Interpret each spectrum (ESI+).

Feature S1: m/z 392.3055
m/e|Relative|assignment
57.070|0.115|C4H9+
71.086|0.043|C5H11+
81.022|0.042|
196.087|0.632|C12H10N3+
303.331|0.040|
392.305|1.000|C26H38N3+ precursor
Interpretation: Ion formula probably C26H38N3+. Observed at 5.2 min.

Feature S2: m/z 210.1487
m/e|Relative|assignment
53.003|0.009|
53.039|0.008|
55.055|0.272|C4H7+
57.071|0.034|C4H9+
67.055|0.029|C5H7+
68.998|0.023|C3HO2+
69.070|0.321|C5H9+
71.086|0.008|
79.055|0.012|
80.050|0.008|
81.034|0.008|
81.070|0.035|C6H9+
83.049|0.007|
83.086|0.157|C6H11+
84.045|0.011|
86.024|0.053|C3H4NO2+
95.086|0.008|
98.024|0.022|C4H4NO2+
112.039|0.009|
168.137|0.009|
210.149|1.000|C12H20NO2+ precursor
Interpretation: Ion C12H20NO2+, likely [M+H]+ of C12H19NO2; structure open. Observed at 5.3 min.

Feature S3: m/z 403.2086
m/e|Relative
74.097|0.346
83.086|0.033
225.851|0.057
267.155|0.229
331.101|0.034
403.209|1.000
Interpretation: Composition C21H32NaO6+; not identified further. Another ion of the same compound would help confirm this. Observed at 5.3 min.

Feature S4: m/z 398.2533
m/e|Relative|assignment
55.055|0.035|
56.050|0.042|C3H6N+
57.071|0.040|C4H9+
67.055|0.020|
69.070|0.069|C5H9+
71.086|0.030|
81.070|0.029|
83.086|0.097|C6H11+
84.045|0.739|C4H6NO+
85.029|0.037|
93.070|0.026|
95.086|0.029|
97.102|0.042|C7H13+
102.055|0.451|C4H8NO2+
107.086|0.024|
109.065|0.021|
109.101|0.021|
111.044|0.029|
121.101|0.036|
125.060|0.059|C7H9O2+
130.050|1.000|C5H8NO3+
135.117|0.021|
137.096|0.021|
139.075|0.031|
148.060|0.167|C5H10NO4+
158.084|0.119|
169.076|0.038|
191.179|0.026|
233.190|0.042|C16H25O+
251.200|0.225|C16H27O2+
365.294|0.048|
Interpretation: Ion C21H36NO6+, likely [M+H]+ of C21H35NO6; structure open. Class: Carboxylic acids and derivatives. Observed at 5.3 min.

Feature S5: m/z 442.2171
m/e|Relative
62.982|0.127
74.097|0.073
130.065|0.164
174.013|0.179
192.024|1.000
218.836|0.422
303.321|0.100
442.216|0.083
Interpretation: Small ions: 130.065 C9H8N+, 74.097 C4H12N+. Formula: undetermined. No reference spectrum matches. Observed at 5.3 min.

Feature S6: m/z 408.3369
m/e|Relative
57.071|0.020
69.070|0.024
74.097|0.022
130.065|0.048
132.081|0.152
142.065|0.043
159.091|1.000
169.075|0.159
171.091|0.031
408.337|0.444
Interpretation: Formula candidates: C27H42N3+ (score 0.85, explains 62%). If C27H42N3+: assigned ions: 169.075 C11H9N2+, 159.091 C10H11N2+, 142.065 C10H8N+, 132.081 C9H10N+, 130.065 C9H8N+. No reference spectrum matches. Observed at 5.3 min.

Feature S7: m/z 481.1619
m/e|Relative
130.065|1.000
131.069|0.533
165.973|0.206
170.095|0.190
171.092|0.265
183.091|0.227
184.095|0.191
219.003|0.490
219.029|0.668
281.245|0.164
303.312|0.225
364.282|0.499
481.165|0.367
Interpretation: Small ions: 171.092 C11H11N2+, 130.065 C9H8N+. Formula: undetermined. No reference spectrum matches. Observed at 5.4 min.

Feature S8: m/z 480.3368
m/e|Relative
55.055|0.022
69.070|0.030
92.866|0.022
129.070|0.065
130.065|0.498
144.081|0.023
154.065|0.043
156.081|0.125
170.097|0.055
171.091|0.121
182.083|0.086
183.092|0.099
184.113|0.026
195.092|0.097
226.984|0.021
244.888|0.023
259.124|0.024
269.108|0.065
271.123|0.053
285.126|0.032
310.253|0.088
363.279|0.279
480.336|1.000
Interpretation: Small ions: 171.091 C11H11N2+, 170.097 C12H12N+, 156.081 C11H10N+, 130.065 C9H8N+, 129.070 C10H9+, 69.070 C5H9+. Formula candidates: C33H42N3+ (score 0.24, explains 86%). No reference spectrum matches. Observed at 5.4 min.

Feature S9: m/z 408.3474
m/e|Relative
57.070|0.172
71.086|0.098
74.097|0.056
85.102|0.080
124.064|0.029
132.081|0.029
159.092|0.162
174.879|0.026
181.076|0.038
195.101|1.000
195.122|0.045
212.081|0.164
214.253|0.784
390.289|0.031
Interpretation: Formula candidates: C25H46NO3+ (score 0.79, explains 51%). If right, neutral C25H45NO3, [M+H]+. If C25H46NO3+: fragment formulas: 214.253 C14H32N+, 195.101 C11H15O3+, 85.102 C6H13+, 74.097 C4H12N+, 71.086 C5H11+, 57.070 C4H9+. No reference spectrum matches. Observed at 5.4 min.

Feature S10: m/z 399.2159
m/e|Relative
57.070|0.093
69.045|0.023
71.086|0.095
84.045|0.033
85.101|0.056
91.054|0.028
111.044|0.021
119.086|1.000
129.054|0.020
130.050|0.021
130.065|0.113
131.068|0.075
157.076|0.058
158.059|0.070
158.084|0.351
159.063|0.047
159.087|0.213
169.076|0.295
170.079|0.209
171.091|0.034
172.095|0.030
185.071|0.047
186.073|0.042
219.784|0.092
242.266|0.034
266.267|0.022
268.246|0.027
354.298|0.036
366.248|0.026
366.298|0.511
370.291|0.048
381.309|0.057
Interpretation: Small ions: 130.065 C9H8N+, 119.086 C9H11+, 85.101 C6H13+, 71.086 C5H11+. Formula: undetermined. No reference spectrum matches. Observed at 5.5 min.

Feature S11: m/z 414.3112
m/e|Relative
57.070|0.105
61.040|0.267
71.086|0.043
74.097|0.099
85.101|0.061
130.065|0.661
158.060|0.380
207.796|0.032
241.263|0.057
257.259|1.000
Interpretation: Formula candidates: C25H40N3O2+ (score 0.86, explains 67%). If right, neutral C25H39N3O2, [M+H]+. If C25H40N3O2+: peaks explained: 257.259 C15H33N2O+, 158.060 C10H8NO+, 130.065 C9H8N+, 85.101 C6H13+, 74.097 C4H12N+, 71.086 C5H11+, 57.070 C4H9+. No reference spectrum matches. Observed at 5.5 min.

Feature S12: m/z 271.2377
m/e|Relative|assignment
55.055|0.281|C4H7+
56.050|0.025|
57.070|0.241|C4H9+
67.055|0.087|C5H7+
69.070|0.345|C5H9+
70.066|0.368|C4H8N+
71.086|0.103|C5H11+
77.035|0.104|
81.070|0.108|C6H9+
83.086|0.224|C6H11+
84.081|0.370|C5H10N+
85.065|0.023|
85.101|0.043|C6H13+
95.086|0.100|C7H11+
97.102|0.158|C7H13+
97.108|0.029|
98.097|0.059|C6H12N+
109.101|0.037|
111.117|0.035|
210.187|0.024|
210.221|1.000|C14H28N+
225.022|0.039|
228.067|0.024|
228.208|0.037|
228.232|0.470|C14H30NO+
Interpretation: Ion C15H31N2O2+, likely [M+H]+ of C15H30N2O2; structure open. Observed at 5.5 min.

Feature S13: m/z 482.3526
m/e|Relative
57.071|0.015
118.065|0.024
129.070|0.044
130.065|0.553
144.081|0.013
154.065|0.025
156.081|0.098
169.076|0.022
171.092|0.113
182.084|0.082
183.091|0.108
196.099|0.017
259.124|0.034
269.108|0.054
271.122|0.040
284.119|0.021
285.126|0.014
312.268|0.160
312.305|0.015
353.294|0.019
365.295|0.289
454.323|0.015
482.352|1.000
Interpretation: Small ions: 171.092 C11H11N2+, 156.081 C11H10N+, 130.065 C9H8N+, 129.070 C10H9+. Formula candidates: C33H44N3+ (score 0.23, explains 80%). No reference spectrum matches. Observed at 5.5 min.

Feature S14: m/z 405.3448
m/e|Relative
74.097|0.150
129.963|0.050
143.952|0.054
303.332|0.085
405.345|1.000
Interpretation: Composition C23H46N2NaO2+; not identified further. Another ion of the same compound would help confirm this. Observed at 5.6 min.

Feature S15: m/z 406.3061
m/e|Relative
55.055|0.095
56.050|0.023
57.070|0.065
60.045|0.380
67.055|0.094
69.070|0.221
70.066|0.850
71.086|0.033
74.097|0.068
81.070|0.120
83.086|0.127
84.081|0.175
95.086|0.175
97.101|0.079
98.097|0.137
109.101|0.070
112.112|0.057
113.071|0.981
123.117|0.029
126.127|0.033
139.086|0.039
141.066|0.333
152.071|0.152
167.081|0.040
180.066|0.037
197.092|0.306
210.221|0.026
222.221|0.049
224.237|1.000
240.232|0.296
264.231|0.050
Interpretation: Small ions: 152.071 C8H10NO2+, 141.066 C6H9N2O2+, 113.071 C5H9N2O+, 112.112 C7H14N+, 109.101 C8H13+, 98.097 C6H12N+, 97.101 C7H13+, 95.086 C7H11+, 84.081 C5H10N+, 83.086 C6H11+, 74.097 C4H12N+. Formula: undetermined. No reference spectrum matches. Observed at 5.7 min.

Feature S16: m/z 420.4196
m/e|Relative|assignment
57.070|0.187|C4H9+
71.086|0.138|C5H11+
85.102|0.077|C6H13+
149.023|0.021|
224.201|1.000|C14H26NO+
420.419|0.534|C28H54NO+ precursor
Interpretation: Ion formula probably C28H54NO+. Observed at 5.7 min.

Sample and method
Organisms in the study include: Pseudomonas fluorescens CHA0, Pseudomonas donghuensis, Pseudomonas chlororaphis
Mass spectrometer: Q Exactive HF
Preparation in this study: Dichloromethane extraction of bacterial cultures; Q Exactive HF LC-MS/MS.
This injection: extract: dichloromethane
Title: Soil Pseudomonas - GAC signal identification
